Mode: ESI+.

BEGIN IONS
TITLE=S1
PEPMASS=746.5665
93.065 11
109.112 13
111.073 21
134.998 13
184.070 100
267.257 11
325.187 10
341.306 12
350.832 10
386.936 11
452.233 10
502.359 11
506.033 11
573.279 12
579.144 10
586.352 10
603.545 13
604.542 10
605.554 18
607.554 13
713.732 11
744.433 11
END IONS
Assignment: Best ion formula, uncertain: C41H81NO8P+. Retention time: 395 s.

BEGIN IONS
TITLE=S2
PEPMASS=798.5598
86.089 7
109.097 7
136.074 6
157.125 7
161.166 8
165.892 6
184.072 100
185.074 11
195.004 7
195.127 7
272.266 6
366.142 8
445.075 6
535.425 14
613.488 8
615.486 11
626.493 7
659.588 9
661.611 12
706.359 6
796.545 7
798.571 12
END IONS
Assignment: Best ion formula, uncertain: C44H81NO9P+. Retention time: 496 s.
Peak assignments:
  m/z 136.074 C8H10NO+
  m/z 195.004 C5H8O6P+
  m/z 535.425 C33H60O3P+
  m/z 661.611 C43H81O4+ loss of CNO5P
  m/z 798.571 precursor

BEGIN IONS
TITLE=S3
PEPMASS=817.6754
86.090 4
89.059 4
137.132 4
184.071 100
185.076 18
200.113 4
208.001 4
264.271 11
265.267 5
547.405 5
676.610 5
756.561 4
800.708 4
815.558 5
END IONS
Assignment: Tentatively the lipid PC O-38:2 (C46H90NO7P, [M+NH4]+). A better scan would help confirm this. Retention time: 622 s.
Peak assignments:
  m/z 137.132 C10H17+

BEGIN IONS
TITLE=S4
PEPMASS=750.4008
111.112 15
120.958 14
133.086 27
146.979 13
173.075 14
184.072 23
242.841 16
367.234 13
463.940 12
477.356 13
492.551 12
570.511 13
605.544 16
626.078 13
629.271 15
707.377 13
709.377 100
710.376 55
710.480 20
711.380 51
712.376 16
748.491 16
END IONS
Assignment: Candidate ion formulas, none certain: C46H56NO8+ (score 0.18, explains 58%). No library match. Retention time: 669 s.

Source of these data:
Source given for the study: Homo sapiens
MS platform: maXis
Preparation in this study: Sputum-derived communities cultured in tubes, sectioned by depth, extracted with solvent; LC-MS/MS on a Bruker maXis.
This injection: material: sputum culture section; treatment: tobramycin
Study: 3D WinCF Tubes
MassIVE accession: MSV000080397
